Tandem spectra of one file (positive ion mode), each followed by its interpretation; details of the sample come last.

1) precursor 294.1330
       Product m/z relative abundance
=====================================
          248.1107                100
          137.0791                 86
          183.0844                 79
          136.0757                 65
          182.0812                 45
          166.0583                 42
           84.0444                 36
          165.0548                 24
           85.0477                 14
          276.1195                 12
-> Tentative composition C15H20NO5+. Another ion of the same compound would help confirm this. Some main peaks are unassigned, so the spectrum may be mixed. The spectrum may be mixed. RT = 299 s Energy setting: 32.

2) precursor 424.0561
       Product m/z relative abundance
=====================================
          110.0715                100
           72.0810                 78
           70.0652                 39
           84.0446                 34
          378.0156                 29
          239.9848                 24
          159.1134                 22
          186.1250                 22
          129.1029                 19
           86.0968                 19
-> Low-mass fragments fit 159.1134 C7H15N2O2+, 129.1029 C6H13N2O+, 110.0715 C5H8N3+, 86.0968 C5H12N+, 84.0446 C4H6NO+, 72.0810 C4H10N+, 70.0652 C4H8N+. Commonly read as 110.0715 (histidine immonium), 86.0968 (leucine or isoleucine immonium), 84.0446 (glutamate or glutamine fragment), though other structures fit. The spectrum may be mixed. RT = 299 s Energy setting: 32.

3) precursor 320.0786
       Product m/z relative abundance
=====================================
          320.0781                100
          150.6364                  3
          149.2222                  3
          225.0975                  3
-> Ion formula C11H15N5NaO3S+; adduct and structure open. Another ion of the same compound would help confirm this. RT = 300 s Energy setting: 32.

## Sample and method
Organism: Homo sapiens
Mass spectrometer: Thermo Q Exactive HF-X Orbitrap
Material: seminal plasma
Birth outcome: Not-live birth
Clinical group: normal semen quality
This injection: chromatography: Reversed phase; Acquity UPLC HSS T3 C18 (100 x 2.1mm, 1.8um); seminal quality: NSQ
Data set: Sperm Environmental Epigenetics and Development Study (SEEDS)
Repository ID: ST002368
